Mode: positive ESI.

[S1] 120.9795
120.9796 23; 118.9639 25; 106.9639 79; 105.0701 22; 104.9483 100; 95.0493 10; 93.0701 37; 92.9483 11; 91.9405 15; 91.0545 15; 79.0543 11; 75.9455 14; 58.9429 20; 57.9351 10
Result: Reads as inorganic or metal-containing ion. Estimated probability 0.80. Eluted at 18.2 min.

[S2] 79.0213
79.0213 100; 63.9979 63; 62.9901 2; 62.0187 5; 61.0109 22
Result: C2H6OS, seen as [M+H]+; assigned to Dimethyl sulfoxide, C[S+](C)[O-]. Estimated probability 0.90. Eluted at 18.0 min.
Ranked candidates for C2H6OS [M+H]+: 0.90 Dimethyl sulfoxide, C[S+](C)[O-]; 0.10 not listed

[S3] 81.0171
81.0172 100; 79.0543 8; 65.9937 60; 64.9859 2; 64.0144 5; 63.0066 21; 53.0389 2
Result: Precursor loses H2O to 63.0066. Eluted at 17.9 min.

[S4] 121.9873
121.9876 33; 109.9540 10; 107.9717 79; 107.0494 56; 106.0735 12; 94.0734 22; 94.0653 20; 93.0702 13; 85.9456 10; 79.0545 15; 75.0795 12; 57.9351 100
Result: Reads as inorganic or metal-containing ion. This scan alone may not settle the call. Estimated probability 0.78. Eluted at 18.0 min.

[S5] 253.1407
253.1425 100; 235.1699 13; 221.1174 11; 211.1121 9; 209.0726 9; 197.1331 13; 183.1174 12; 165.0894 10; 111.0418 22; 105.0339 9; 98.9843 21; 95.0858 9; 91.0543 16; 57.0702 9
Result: Main product ions: 165.0894 C8H14NaO2+, 111.0418 C4H8NaO2+, 105.0339 C7H5O+, 91.0543 C7H7+. Ion C12H22NaO4+, likely [M+Na]+ of C12H22O4; structure open. Estimated probability 0.75. Eluted at 17.9 min.
Ranked candidates for C12H22O4 [M+Na]+: 0.43 3-butanoyloxyoctanoic acid, CCCCCC(CC(=O)O)OC(=O)CCC; 0.57 not listed

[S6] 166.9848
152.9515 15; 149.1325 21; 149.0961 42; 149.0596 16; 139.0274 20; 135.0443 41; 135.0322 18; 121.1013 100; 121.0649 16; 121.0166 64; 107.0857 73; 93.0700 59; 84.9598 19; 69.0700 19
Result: Reads as inorganic or metal-containing ion. This scan alone may not settle the call. Estimated probability 0.78. Eluted at 18.1 min.

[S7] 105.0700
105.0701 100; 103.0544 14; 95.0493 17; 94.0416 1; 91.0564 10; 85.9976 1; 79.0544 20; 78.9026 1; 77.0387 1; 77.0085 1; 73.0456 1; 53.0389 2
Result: Ion formula C8H9+; adduct and structure open. This scan alone may not settle the call. Eluted at 17.9 min.

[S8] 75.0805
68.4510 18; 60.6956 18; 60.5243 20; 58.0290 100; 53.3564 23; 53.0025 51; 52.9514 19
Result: Ion C4H11O+, likely [M+H]+ of C4H10O; structure open. Eluted at 17.9 min.

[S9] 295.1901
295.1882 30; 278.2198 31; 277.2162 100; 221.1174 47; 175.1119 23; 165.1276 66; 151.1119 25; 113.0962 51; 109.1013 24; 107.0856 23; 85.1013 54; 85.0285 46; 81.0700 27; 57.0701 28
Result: Main product ions: 221.1174 C13H17O3+, 165.1276 C11H17O+, 113.0962 C7H13O+, 85.1013 C6H13+. Ion formula probably C17H27O4+. Estimated probability 0.65. Eluted at 17.8 min.

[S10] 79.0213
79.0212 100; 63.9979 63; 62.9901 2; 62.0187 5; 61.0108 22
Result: C2H6OS, seen as [M+H]+; assigned to Dimethyl sulfoxide, C[S+](C)[O-]. Estimated probability 0.90. Eluted at 18.2 min.
Ranked candidates for C2H6OS [M+H]+: 0.90 Dimethyl sulfoxide, C[S+](C)[O-]; 0.10 not listed

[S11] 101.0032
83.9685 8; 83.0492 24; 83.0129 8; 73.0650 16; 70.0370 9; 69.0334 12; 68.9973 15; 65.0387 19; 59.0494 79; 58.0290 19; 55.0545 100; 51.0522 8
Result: Ion formula C2H6NaOS+; adduct and structure open. Another ion of the same compound would help confirm this. Eluted at 17.9 min.

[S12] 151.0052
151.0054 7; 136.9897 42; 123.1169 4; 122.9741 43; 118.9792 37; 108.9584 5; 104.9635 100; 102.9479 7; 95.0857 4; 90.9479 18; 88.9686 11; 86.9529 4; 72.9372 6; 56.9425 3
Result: Reads as inorganic or metal-containing ion. Estimated probability 0.80. Eluted at 18.0 min.

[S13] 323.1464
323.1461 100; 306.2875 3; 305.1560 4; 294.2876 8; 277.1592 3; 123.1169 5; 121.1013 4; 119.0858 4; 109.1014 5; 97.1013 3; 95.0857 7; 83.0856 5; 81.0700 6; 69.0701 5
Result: Ion C15H24NaO6+, likely [M+Na]+ of C15H24O6; structure open. This scan alone may not settle the call. Estimated probability 0.74. Eluted at 18.1 min.

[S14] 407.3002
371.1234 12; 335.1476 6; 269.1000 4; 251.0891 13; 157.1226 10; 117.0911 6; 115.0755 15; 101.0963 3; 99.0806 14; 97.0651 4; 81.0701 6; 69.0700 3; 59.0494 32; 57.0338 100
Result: Assigned ions: 59.0494 C3H7O+, 57.0338 C3H5O+. [M+H]+ of C21H42O7; best candidate, uncertain: C=CCOCC(C)OCC(C)OCC(C)OCC(C)OCC(C)OCC(C)O. Class: Organooxygen compounds. Estimated probability 0.52. Eluted at 18.0 min.
Ranked candidates for C21H42O7 [M+H]+: 0.52 C=CCOCC(C)OCC(C)OCC(C)OCC(C)OCC(C)OCC(C)O; 0.48 not listed

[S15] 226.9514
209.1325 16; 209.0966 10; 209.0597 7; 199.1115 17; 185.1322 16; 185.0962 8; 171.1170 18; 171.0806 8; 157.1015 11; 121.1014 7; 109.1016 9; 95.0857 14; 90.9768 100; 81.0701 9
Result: Probably not a sample metabolite as such: salt cluster ion, C3HO4F3Na3+. Estimated probability 0.97. Eluted at 18.2 min.

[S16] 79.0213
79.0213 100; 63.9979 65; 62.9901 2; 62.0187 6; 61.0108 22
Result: C2H6OS, seen as [M+H]+; assigned to Dimethyl sulfoxide, C[S+](C)[O-]. Estimated probability 0.90. Eluted at 17.8 min.
Ranked candidates for C2H6OS [M+H]+: 0.90 Dimethyl sulfoxide, C[S+](C)[O-]; 0.10 not listed

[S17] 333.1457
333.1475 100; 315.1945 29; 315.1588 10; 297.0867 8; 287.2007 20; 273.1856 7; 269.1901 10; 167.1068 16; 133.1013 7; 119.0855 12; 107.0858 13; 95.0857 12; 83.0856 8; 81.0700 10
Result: Small ions: 119.0855 C9H11+, 107.0858 C8H11+, 95.0857 C7H11+, 83.0856 C6H11+, 81.0700 C6H9+. Eluted at 18.0 min.

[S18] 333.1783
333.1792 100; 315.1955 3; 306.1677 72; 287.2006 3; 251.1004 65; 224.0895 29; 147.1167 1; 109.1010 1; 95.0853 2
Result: Fragments: 306.1677 C15H25NNaO4+, 251.1004 C10H16N2NaO4+. Ion formula probably C16H26N2NaO4+. Estimated probability 0.63. Eluted at 17.9 min.

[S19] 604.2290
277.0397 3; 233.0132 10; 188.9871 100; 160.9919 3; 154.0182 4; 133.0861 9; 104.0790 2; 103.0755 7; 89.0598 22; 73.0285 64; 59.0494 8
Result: Tentative formulas, best first: C23H44NO13P2+ 0.24. Small ions: 89.0598 C4H9O2+, 73.0285 C3H5O2+, 59.0494 C3H7O+. Possible markers: 89.0598 (polyethylene glycol unit). Eluted at 18.1 min.

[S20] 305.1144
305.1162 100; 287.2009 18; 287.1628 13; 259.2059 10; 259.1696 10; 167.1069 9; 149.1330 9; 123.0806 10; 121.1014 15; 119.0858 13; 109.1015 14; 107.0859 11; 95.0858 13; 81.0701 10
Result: Ion formula probably C18H18NaO3+. Another ion of the same compound would help confirm this. Estimated probability 0.66. Eluted at 18.1 min.

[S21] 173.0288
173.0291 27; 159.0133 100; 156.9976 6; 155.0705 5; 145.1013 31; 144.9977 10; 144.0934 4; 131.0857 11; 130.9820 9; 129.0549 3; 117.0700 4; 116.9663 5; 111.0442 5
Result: Precursor loses C2H4 to 144.9977. Eluted at 17.8 min.

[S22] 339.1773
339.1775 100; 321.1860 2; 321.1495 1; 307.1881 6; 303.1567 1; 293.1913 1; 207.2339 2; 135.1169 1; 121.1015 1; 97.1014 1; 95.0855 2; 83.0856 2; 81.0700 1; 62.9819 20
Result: Small ions: 135.1169 C10H15+, 121.1015 C9H13+, 95.0855 C7H11+, 83.0856 C6H11+. Eluted at 17.9 min.

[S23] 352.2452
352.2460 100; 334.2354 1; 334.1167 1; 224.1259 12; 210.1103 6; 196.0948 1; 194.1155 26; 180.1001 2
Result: Ion formula probably C18H35NNaO4+. Another ion of the same compound would help confirm this. Estimated probability 0.71. Eluted at 17.8 min.

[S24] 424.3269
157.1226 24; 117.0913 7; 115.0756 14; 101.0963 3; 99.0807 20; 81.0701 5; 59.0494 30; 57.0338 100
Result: Fragment formulas: 157.1226 C9H17O2+, 117.0913 C6H13O2+, 115.0756 C6H11O2+, 99.0807 C6H11O+, 59.0494 C3H7O+, 57.0338 C3H5O+. [M+NH4]+ of C21H42O7; best candidate, uncertain: C=CCOCC(C)OCC(C)OCC(C)OCC(C)OCC(C)OCC(C)O. Class: Organooxygen compounds. Estimated probability 0.62. Eluted at 18.2 min.
Ranked candidates for C21H42O7 [M+NH4]+: 0.62 C=CCOCC(C)OCC(C)OCC(C)OCC(C)OCC(C)OCC(C)O; 0.03 C=CCOC(C)COC(C)COC(C)COC(C)COC(C)COC(C)CO (in silico); 0.35 not listed

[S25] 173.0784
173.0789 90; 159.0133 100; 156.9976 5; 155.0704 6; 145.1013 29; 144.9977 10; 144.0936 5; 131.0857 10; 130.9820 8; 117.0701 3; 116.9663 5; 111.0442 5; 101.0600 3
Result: Ion formula probably C6H14NaO4+. Another ion of the same compound would help confirm this. Eluted at 17.8 min.

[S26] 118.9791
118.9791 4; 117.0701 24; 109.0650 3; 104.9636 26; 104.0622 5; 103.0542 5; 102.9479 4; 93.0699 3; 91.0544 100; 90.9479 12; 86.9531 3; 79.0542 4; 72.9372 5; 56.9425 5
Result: Precursor loses C2H4 to 90.9479. Eluted at 18.2 min.

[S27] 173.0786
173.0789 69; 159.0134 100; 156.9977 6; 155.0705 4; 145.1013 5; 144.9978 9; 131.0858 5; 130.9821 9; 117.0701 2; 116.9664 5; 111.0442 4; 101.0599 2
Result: Ion formula probably C6H14NaO4+. Another ion of the same compound would help confirm this. Eluted at 18.2 min.

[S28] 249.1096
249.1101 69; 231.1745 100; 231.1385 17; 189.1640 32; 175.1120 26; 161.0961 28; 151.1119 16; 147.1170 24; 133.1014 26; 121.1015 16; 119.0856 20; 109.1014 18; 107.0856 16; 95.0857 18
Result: Ion formula probably C12H18NaO4+. Another ion of the same compound would help confirm this. Estimated probability 0.68. Eluted at 17.9 min.

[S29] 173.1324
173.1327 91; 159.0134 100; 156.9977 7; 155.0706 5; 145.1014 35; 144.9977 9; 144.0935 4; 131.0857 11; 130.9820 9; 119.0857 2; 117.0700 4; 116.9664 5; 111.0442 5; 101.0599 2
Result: Main product ions: 145.1014 C11H13+, 131.0857 C10H11+. Ion formula probably C13H17+. Eluted at 17.9 min.

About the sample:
Mass spectrometer: Q Exactive HF
Study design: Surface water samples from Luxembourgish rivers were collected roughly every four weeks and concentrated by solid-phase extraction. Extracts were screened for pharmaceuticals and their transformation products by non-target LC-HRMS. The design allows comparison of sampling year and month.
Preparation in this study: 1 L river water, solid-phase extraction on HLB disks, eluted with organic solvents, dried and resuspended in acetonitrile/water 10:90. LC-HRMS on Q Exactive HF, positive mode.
Method: LC-HRMS Q Exactive HF, positive mode
Material: river surface water
Setting: river, Luxembourg monitoring
Extract: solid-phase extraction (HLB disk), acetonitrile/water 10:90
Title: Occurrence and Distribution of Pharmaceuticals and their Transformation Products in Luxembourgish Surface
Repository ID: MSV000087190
